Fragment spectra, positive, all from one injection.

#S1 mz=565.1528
[[565.156,45](C26H29O14+ (precursor))  [434.123,10]  [433.112,60](C21H21O10+)  [415.099,16](C21H19O9+)  [397.083,12]  [379.080,17]  [367.087,9](C13H19O12+)  [349.074,14](C13H17O11+)  [337.072,39]  [313.072,100](C17H13O6+)  [309.064,10](C7H17O13+)  [284.063,8]  [283.056,34](C16H11O5+)  [177.053,40](C10H9O3+)]
[M+H]+ of C26H28O14; a weak lead is Isovitexin 2''-O-arabinoside, O=c1cc(-c2ccc(O)cc2)oc2cc(O)c(C3OC(CO)C(O)C(O)C3OC3OCC(O)C(O)C3O)c(O)c12 or something close to it. Estimated probability 0.68. Eluted at 2.2 min.

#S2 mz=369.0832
[[367.159,7]  [352.037,8]  [309.016,9]  [287.053,16](C15H11O6+ (loss of CH6O4))  [248.979,9]  [221.072,8]  [205.108,7]  [202.988,8]  [177.055,100](C10H9O3+)  [171.137,10]  [160.995,7]  [149.055,7]  [145.027,43](C9H5O2+)  [117.036,7]]
C16H17O10+; most likely C16H16O10 as [M+H]+. No structure assigned. This scan alone may not settle the call. Estimated probability 0.74. Eluted at 1.5 min.
Candidates for C16H16O10 [M+H]+, with the chance of each: COc1cc(C=CC(=O)OC(=O)CC(O)(CC(=O)O)C(=O)O)ccc1O, p=0.10 | not listed, p=0.90

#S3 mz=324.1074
[[313.987,9]  [276.081,12]  [275.003,11]  [257.007,10]  [239.153,8]  [213.102,8]  [188.087,11]  [178.060,21]  [177.055,100](C10H9O3+)  [163.034,8]  [149.064,13]  [148.003,8]  [145.026,31]  [131.051,9]]
Ion formula C15H18NO7+; adduct and structure open. This scan alone may not settle the call. Estimated probability 0.97. Eluted at 1.9 min.

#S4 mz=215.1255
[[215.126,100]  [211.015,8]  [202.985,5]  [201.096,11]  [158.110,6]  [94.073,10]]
Ion formula C9H20NaO4+; adduct and structure open. This ion alone may not settle the call. Eluted at 1.6 min.

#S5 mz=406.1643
[[406.161,28](C24H24NO5+ (precursor))  [260.113,6]  [259.108,25](C19H15O+)  [233.024,7]  [199.040,8]  [178.063,9]  [177.054,100](C10H9O3+)  [162.017,5]  [156.089,5]  [145.028,23](C9H5O2+)  [144.010,6]]
Tentative composition C24H24NO5+. This scan alone may not settle the call. Estimated probability 0.82. Eluted at 1.6 min.

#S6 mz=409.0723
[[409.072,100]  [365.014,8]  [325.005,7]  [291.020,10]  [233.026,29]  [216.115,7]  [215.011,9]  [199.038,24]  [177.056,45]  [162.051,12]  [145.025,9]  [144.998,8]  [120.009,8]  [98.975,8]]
Ion formula C16H18NaO11+; adduct and structure open. This scan alone may not settle the call. Eluted at 1.4 min.

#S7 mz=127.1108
[[127.113,48]  [111.042,4]  [110.106,10]  [109.100,100](C8H13+ (loss of H2O))  [99.043,6]  [81.075,11]]
C8H15O+; most likely C8H14O as [M+H]+. No structure assigned. Estimated probability 0.72. Eluted at 2.1 min.

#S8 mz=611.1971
[[466.099,11]  [465.137,17](C22H25O11+)  [450.151,17]  [449.143,21](C22H25O10+)  [304.089,13]  [304.065,11]  [304.024,10]  [303.085,100](C16H15O6+)  [303.051,42](C15H11O7+)  [201.093,10]  [199.012,13]  [153.015,15]  [147.061,10]  [129.053,11](C6H9O3+)]
Likely Hesperidin, COc1ccc(C2CC(=O)c3c(O)cc(OC4OC(COC5OC(C)C(O)C(O)C5O)C(O)C(O)C4O)cc3O2)cc1O or a close isomer (C28H34O15, [M+H]+). Likely class: Flavonoids. Estimated probability 0.75. Eluted at 2.2 min.

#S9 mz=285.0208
[[285.021,35](C10H10ClN4O2S+ (precursor))  [246.053,6]  [245.050,7]  [243.050,6]  [229.016,6]  [193.129,9]  [183.035,7]  [158.010,5](C5H5ClN3O+)  [157.013,15]  [156.012,100](C6H6NO2S+)  [130.018,7]  [129.055,5]  [110.105,5]  [108.044,9](C6H6NO+)]
[M+H]+ of C10H9ClN4O2S; a weak lead is Sulfaclozine, Nc1ccc(S(=O)(=O)Nc2cncc(Cl)n2)cc1 or something close to it. Likely class: Benzene and substituted derivatives. Estimated probability 0.60. Eluted at 2.2 min.
Candidates for C10H9ClN4O2S [M+H]+, with the chance of each: Sulfachloropyridazine, Nc1ccc(S(=O)(=O)Nc2ccc(Cl)nn2)cc1, p=0.30 | Sulfaclozine, Nc1ccc(S(=O)(=O)Nc2cncc(Cl)n2)cc1, p=0.30 | not listed, p=0.40

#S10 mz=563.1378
[[561.263,18]  [403.107,14]  [337.065,21]  [325.104,18](C19H17O5+)  [313.068,31](C17H13O6+)  [309.080,30](C11H17O10+)  [292.052,15]  [291.034,100](C10H11O10+)  [273.127,16](C20H17O+)  [246.095,15]  [242.081,18]  [177.052,72](C10H9O3+)  [176.047,13]  [85.025,30]]
Tentative composition C26H27O14+. This scan alone may not settle the call. Estimated probability 0.79. Eluted at 1.8 min.

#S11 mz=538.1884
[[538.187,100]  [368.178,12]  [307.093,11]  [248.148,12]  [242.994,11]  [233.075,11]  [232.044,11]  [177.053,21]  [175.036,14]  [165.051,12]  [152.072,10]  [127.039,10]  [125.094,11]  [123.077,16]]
Tentative composition C25H32NO12+. This scan alone may not settle the call. Eluted at 2.0 min.

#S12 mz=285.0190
[[285.020,61](C10H10ClN4O2S+ (precursor))  [267.030,6]  [263.056,6]  [247.049,6]  [245.044,26]  [243.045,6]  [236.974,6]  [233.047,6](C10H9N4OS+ (loss of HClO))  [180.995,5]  [156.970,5]  [156.011,100](C6H6NO2S+)  [130.016,11](C4H5ClN3+)  [108.042,32]  [86.095,6]]
Likely Sulfachloropyridazine, Nc1ccc(S(=O)(=O)Nc2ccc(Cl)nn2)cc1 or a close isomer (C10H9ClN4O2S, [M+H]+). Likely class: Benzene and substituted derivatives. Estimated probability 0.88. Eluted at 2.2 min.
Candidates for C10H9ClN4O2S [M+H]+, with the chance of each: Sulfaclozine, Nc1ccc(S(=O)(=O)Nc2cncc(Cl)n2)cc1, p=0.30 | Sulfachloropyridazine, Nc1ccc(S(=O)(=O)Nc2ccc(Cl)nn2)cc1, p=0.30 | not listed, p=0.40

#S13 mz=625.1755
[[625.173,100](C28H33O16+ (precursor))  [608.176,20]  [607.171,54]  [589.150,18](C28H29O14+ (loss of 2 H2O))  [487.126,26]  [469.122,19]  [463.130,16]  [451.107,26](C17H23O14+)  [433.087,15]  [409.092,14](C15H21O13+)  [385.098,13](C13H21O13+)  [367.082,36](C20H15O7+)  [355.076,17]  [303.044,21]]
Ion formula C28H33O16+; adduct and structure open. Estimated probability 0.98. Eluted at 1.9 min.

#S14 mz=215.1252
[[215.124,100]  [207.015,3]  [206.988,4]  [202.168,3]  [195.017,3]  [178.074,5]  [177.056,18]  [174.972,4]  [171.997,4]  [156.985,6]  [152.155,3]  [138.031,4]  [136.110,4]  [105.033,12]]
Ion formula C9H20NaO4+; adduct and structure open. This ion alone may not settle the call. Eluted at 1.6 min.

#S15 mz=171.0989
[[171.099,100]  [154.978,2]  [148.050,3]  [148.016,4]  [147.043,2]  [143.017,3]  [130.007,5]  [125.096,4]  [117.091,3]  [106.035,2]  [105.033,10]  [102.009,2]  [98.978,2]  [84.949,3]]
Tentative composition C7H16NaO3+. This ion alone may not settle the call. Eluted at 1.6 min.

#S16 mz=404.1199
[[259.109,22]  [249.053,7]  [231.053,5]  [178.059,11]  [177.055,100](C10H9O3+ feruloyl acylium)  [159.028,5](C6H7O5+)  [145.048,12](C6H9O4+)  [145.030,9]  [127.038,8](C6H7O3+)  [117.029,4]  [109.027,5](C6H5O2+)  [105.017,8](C3H5O4+)]
[M+NH4]+ of C16H18O11, probably O-Feruloylgalactaric acid, COc1cc(C=CC(=O)OC(C(=O)O)C(O)C(O)C(O)C(=O)O)ccc1O. Estimated probability 0.75. Eluted at 1.6 min.
Candidates for C16H18O11 [M+NH4]+, with the chance of each: O-Feruloylgalactaric acid, COc1cc(C=CC(=O)OC(C(=O)O)C(O)C(O)C(O)C(=O)O)ccc1O, p=0.75 | not listed, p=0.25

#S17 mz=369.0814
[[369.087,14]  [298.152,7]  [281.034,7]  [248.987,7](C7H5O10+)  [193.049,7](C10H9O4+)  [178.063,11]  [177.054,100](C10H9O3+)  [177.008,11]  [145.032,16]  [145.010,8]  [143.003,7]  [135.116,7]  [129.056,11](C6H9O3+)  [102.973,7]]
Tentative composition C16H17O10+. Estimated probability 0.53. Eluted at 1.5 min.

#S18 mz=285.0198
[[285.020,54](C10H10ClN4O2S+ (precursor))  [262.047,7]  [259.171,6]  [237.058,6]  [210.041,6](C9H9ClN3O+ (loss of CHNOS))  [181.088,7]  [177.068,6]  [157.013,9]  [156.011,100](C6H6NO2S+)  [152.985,14]  [145.024,7]  [113.093,6]  [108.049,11]  [103.039,7]]
Tentatively Sulfaclozine, Nc1ccc(S(=O)(=O)Nc2cncc(Cl)n2)cc1 (C10H9ClN4O2S, [M+H]+). Likely class: Benzene and substituted derivatives. Estimated probability 0.58. Eluted at 2.1 min.
Candidates for C10H9ClN4O2S [M+H]+, with the chance of each: Sulfaclozine, Nc1ccc(S(=O)(=O)Nc2cncc(Cl)n2)cc1, p=0.58 | Sulfachloropyridazine, Nc1ccc(S(=O)(=O)Nc2ccc(Cl)nn2)cc1, p=0.27 | not listed, p=0.15

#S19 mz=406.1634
[[406.163,44](C24H24NO5+ (precursor))  [277.122,6](C19H17O2+)  [260.112,6]  [259.112,32](C19H15O+)  [233.030,7]  [178.058,11]  [177.054,100](C10H9O3+)  [162.022,6]  [145.028,7](C9H5O2+)]
Tentative composition C24H24NO5+. This scan alone may not settle the call. Estimated probability 0.82. Eluted at 1.6 min.

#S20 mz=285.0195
[[285.018,85](C10H10ClN4O2S+ (precursor))  [263.061,10]  [245.045,10]  [244.036,8]  [219.018,6]  [215.040,7]  [174.019,6]  [157.008,11]  [156.010,100](C6H6NO2S+ from *S(=O)(=O)c1ccc(N)cc1)  [140.030,5]  [129.969,7]  [108.044,13](C6H6NO+)  [92.049,18](C6H6N+ from *c1ccc(N)cc1)  [87.042,6]]
[M+H]+ of C10H9ClN4O2S, probably Sulfachloropyridazine, Nc1ccc(S(=O)(=O)Nc2ccc(Cl)nn2)cc1. Likely class: Benzene and substituted derivatives. Estimated probability 0.73. Eluted at 2.2 min.
Candidates for C10H9ClN4O2S [M+H]+, with the chance of each: Sulfachloropyridazine, Nc1ccc(S(=O)(=O)Nc2ccc(Cl)nn2)cc1, p=0.73 | Sulfaclozine, Nc1ccc(S(=O)(=O)Nc2cncc(Cl)n2)cc1, p=0.09 | not listed, p=0.18

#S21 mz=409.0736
[[409.075,100](C16H18NaO11+ (precursor))  [406.167,7]  [406.012,10]  [370.978,7]  [267.000,7]  [254.993,7]  [236.009,8]  [233.024,56]  [200.040,7]  [199.036,26](C10H8NaO3+)  [178.055,13]  [177.053,60]  [146.037,6]  [136.058,12]]
[M+Na]+ of C16H18O11, probably O-Feruloylgalactaric acid, COc1cc(C=CC(=O)OC(C(=O)O)C(O)C(O)C(O)C(=O)O)ccc1O. Likely class: Organooxygen compounds. This scan alone may not settle the call. Estimated probability 0.80. Eluted at 1.4 min.
Candidates for C16H18O11 [M+Na]+, with the chance of each: O-Feruloylgalactaric acid, COc1cc(C=CC(=O)OC(C(=O)O)C(O)C(O)C(O)C(=O)O)ccc1O, p=0.80 | not listed, p=0.20

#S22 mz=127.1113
[[127.111,100](C8H15O+ (precursor))  [109.101,58](C8H13+ (loss of H2O))  [86.939,11]  [81.061,14]]
C8H15O+; most likely C8H14O as [M+H]+. No structure assigned. Estimated probability 0.77. Eluted at 2.0 min.

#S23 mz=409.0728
[[409.072,100](C16H18NaO11+ (precursor))  [260.004,7]  [233.028,28]  [216.022,7]  [199.035,11](C10H8NaO3+)  [177.052,43](C8H10NaO3+)  [174.090,7]  [168.032,9]  [162.050,11]  [149.062,8]  [146.037,9]  [145.028,21](C9H5O2+)  [136.060,16]  [105.033,8](C7H5O+)]
[M+Na]+ of C16H18O11, probably O-Feruloylgalactaric acid, COc1cc(C=CC(=O)OC(C(=O)O)C(O)C(O)C(O)C(=O)O)ccc1O. Likely class: Organooxygen compounds. This scan alone may not settle the call. Estimated probability 0.80. Eluted at 1.4 min.
Candidates for C16H18O11 [M+Na]+, with the chance of each: O-Feruloylgalactaric acid, COc1cc(C=CC(=O)OC(C(=O)O)C(O)C(O)C(O)C(=O)O)ccc1O, p=0.80 | not listed, p=0.20

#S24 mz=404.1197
[[259.107,5]  [178.061,12]  [177.054,100](C10H9O3+ feruloyl acylium)  [149.059,4](C9H9O2+ from *C=Cc1ccc(O)c(OC)c1)  [145.028,17](C9H5O2+)]
[M+NH4]+ of C16H18O11, probably O-Feruloylgalactaric acid, COc1cc(C=CC(=O)OC(C(=O)O)C(O)C(O)C(O)C(=O)O)ccc1O. Estimated probability 0.79. Eluted at 1.5 min.
Candidates for C16H18O11 [M+NH4]+, with the chance of each: O-Feruloylgalactaric acid, COc1cc(C=CC(=O)OC(C(=O)O)C(O)C(O)C(O)C(=O)O)ccc1O, p=0.79 | not listed, p=0.21

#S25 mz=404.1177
[[259.112,15]  [178.058,13]  [177.053,100](C10H9O3+ feruloyl acylium)  [145.029,18](C9H5O2+)  [109.028,4](C6H5O2+)]
[M+NH4]+ of C16H18O11, probably O-Feruloylgalactaric acid, COc1cc(C=CC(=O)OC(C(=O)O)C(O)C(O)C(O)C(=O)O)ccc1O. Estimated probability 0.79. Eluted at 1.5 min.
Candidates for C16H18O11 [M+NH4]+, with the chance of each: O-Feruloylgalactaric acid, COc1cc(C=CC(=O)OC(C(=O)O)C(O)C(O)C(O)C(=O)O)ccc1O, p=0.79 | not listed, p=0.21

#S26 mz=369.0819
[[367.150,4]  [349.013,5]  [215.022,6]  [187.129,4]  [181.021,7]  [178.062,5]  [177.055,100](C10H9O3+)  [154.940,5]  [146.038,8]  [145.026,26](C9H5O2+)  [135.080,5](C9H11O+)  [115.004,4](C4H3O4+)  [92.057,4]]
C16H17O10+; most likely C16H16O10 as [M+H]+. No structure assigned. This scan alone may not settle the call. Estimated probability 0.71. Eluted at 1.5 min.

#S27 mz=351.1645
[[351.163,100](C16H23N4O5+ (precursor))  [349.132,5]  [287.141,5]  [231.043,5]  [178.056,11]  [177.054,80](C10H9O3+)  [175.119,23]  [161.012,4]  [158.090,8]  [149.050,6]  [145.026,27]  [130.097,12](C5H12N3O+)  [117.035,10]  [116.071,5](C5H10NO2+)]
C16H23N4O5+; most likely C16H22N4O5 as [M+H]+. No structure assigned. Estimated probability 0.90. Eluted at 1.4 min.
Candidates for C16H22N4O5 [M+H]+, with the chance of each: COc1cc(C=CC(=O)NC(CCCNC(=N)N)C(=O)O)ccc1O (in silico), p=0.13 | not listed, p=0.87

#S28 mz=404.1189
[[259.111,13]  [178.057,8]  [177.054,100](C10H9O3+ feruloyl acylium)  [146.030,6]  [145.028,31](C9H5O2+)  [85.028,5](C4H5O2+)]
[M+NH4]+ of C16H18O11, probably O-Feruloylgalactaric acid, COc1cc(C=CC(=O)OC(C(=O)O)C(O)C(O)C(O)C(=O)O)ccc1O. Estimated probability 0.78. Eluted at 1.5 min.
Candidates for C16H18O11 [M+NH4]+, with the chance of each: O-Feruloylgalactaric acid, COc1cc(C=CC(=O)OC(C(=O)O)C(O)C(O)C(O)C(=O)O)ccc1O, p=0.78 | not listed, p=0.22

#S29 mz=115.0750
[[115.074,100](C6H11O2+ (precursor))  [97.064,56](C6H9O+ (loss of H2O))  [89.038,12]]
C6H11O2+; most likely C6H10O2 as [M+H]+. No structure assigned. This scan alone may not settle the call. Estimated probability 0.80. Eluted at 1.5 min.
Candidates for C6H10O2 [M+H]+, with the chance of each: Gamma-Caprolactone, CCC1CCC(=O)O1, p=0.31 | not listed, p=0.69

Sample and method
Species: Citrus sinensis
MS platform: maXis 4G
Material: leaf
Extract: ethanol (100%)
Study: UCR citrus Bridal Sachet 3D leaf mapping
Keywords: citrus, orange, HLB, greening, leaf
Repository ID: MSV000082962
